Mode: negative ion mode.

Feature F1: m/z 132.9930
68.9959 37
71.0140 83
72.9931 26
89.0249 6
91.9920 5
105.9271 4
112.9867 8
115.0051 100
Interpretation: Fragments with one fitting formula: 71.0140 C3H3O2-. No confident formula. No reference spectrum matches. The spectrum may be mixed. It comes off at 15.7 min. CE 53.

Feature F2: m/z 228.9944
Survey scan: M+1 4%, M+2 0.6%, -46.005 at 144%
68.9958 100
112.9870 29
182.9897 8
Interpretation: Ion formula probably C4H3F6O4-. Estimated probability 0.84. It comes off at 15.8 min. CE 53.
Fragment ions: 182.9897 = C3HF6O2-; 68.9958 = CF3-

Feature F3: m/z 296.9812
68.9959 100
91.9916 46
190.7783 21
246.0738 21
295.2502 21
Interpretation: Ion formula probably C5H4F6NaO6-. This ion alone may not settle the call. Estimated probability 0.87. It comes off at 15.8 min. CE 53.

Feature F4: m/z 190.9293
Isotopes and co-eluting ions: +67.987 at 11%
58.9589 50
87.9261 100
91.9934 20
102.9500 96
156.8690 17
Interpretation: Reads as inorganic or metal-containing ion. Estimated probability 0.80. It comes off at 15.4 min. CE 53.

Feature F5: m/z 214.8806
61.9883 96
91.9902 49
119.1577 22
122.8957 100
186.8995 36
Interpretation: Reads as inorganic or metal-containing ion. This scan alone may not settle the call. Estimated probability 0.78. It comes off at 15.7 min. CE 53.

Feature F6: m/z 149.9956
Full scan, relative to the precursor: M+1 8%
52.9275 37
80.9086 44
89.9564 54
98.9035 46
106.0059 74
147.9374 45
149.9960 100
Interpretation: Reads as inorganic or metal-containing ion. Estimated probability 0.65. It comes off at 15.5 min. CE 53.

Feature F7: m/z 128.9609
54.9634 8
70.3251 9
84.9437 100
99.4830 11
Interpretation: Reads as inorganic or metal-containing ion. This scan alone may not settle the call. Estimated probability 0.78. The spectrum may be mixed. It comes off at 15.6 min. CE 53.

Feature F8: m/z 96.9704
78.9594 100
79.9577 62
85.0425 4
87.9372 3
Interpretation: Reads as inorganic or metal-containing ion. Estimated probability 0.65. The spectrum may be mixed. It comes off at 15.8 min. CE 53.

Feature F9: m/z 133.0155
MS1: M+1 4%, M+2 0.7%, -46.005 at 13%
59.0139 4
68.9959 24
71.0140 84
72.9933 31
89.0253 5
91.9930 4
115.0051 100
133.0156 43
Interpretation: Ion formula probably C5HN4O-. This scan alone may not settle the call. It comes off at 15.5 min. CE 53.

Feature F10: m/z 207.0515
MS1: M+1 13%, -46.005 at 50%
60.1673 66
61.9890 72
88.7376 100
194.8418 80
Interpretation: Ion formula probably C7H11O7-. This scan alone may not settle the call. Some main peaks are unassigned, so the spectrum may be mixed. It comes off at 15.7 min. CE 53.

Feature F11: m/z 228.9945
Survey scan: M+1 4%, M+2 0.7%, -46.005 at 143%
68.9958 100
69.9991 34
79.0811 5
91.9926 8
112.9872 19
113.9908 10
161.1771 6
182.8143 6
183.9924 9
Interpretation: Ion formula C4H3F6O4-; adduct and structure open. This scan alone may not settle the call. Estimated probability 0.97. It comes off at 15.5 min. CE 53.
Fragment ions: 68.9958 = CF3-

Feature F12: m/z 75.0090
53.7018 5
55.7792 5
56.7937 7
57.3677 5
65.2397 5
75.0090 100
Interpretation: Ion formula C2H3O3-; adduct and structure open. May be an in-source fragment. It comes off at 15.5 min. CE 53.

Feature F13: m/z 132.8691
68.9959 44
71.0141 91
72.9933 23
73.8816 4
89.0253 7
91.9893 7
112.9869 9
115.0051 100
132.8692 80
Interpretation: No confident formula. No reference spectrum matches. The spectrum may be mixed. It comes off at 15.8 min. CE 53.

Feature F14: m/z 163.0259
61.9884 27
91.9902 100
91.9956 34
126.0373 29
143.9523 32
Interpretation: Ion formula probably C6H3N4O2-. The spectrum may be mixed. It comes off at 15.8 min. CE 53.

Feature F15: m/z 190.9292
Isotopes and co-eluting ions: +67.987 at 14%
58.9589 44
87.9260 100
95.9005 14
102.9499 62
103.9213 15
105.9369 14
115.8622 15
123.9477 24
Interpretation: Reads as inorganic or metal-containing ion. Estimated probability 0.80. It comes off at 15.9 min. CE 53.

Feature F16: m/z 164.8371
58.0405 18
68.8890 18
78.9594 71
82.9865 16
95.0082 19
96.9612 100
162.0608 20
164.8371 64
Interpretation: Reads as inorganic or metal-containing ion. Estimated probability 0.65. It comes off at 15.8 min. CE 53.

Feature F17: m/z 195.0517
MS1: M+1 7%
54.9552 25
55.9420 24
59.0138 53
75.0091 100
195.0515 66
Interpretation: Ion formula probably C6H11O7-. This scan alone may not settle the call. Estimated probability 0.81. It comes off at 15.9 min. CE 53.
Fragment ions: 195.0515 = precursor; 75.0091 = C2H3O3-; 59.0138 = C2H3O2-

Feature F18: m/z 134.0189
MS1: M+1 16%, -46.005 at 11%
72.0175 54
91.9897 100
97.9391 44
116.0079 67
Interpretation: Ion formula probably C5HN4O-. What was isolated is the M+1 isotope of that ion. It comes off at 15.5 min. CE 53.

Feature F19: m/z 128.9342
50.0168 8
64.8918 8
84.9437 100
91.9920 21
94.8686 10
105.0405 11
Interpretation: Reads as inorganic or metal-containing ion. Estimated probability 0.65. It comes off at 15.9 min. CE 53.

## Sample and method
Acquired on: Thermo Q Exactive Orbitrap
Study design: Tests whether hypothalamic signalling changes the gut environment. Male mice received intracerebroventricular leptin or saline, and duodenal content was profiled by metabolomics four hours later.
This injection: run type: pooled QC; chromatography: HILIC; Merck SeQuant ZIC-HILIC (150 x 2.1 mm, 5 µm); material: Duodenum
Project: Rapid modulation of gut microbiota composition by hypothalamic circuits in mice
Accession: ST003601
